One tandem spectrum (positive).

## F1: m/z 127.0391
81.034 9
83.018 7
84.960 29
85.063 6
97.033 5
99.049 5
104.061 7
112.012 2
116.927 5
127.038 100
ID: The ion is C6H7O3+. This scan alone may not settle the call. Elutes at 0.9 min.

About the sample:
Organism or sample type: Citrus sinensis
Mass spectrometer: maXis 4G
Preparation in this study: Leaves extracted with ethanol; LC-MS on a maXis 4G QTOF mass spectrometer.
Material: leaf
Method: maXis 4G LC-MS
Extract: ethanol
Data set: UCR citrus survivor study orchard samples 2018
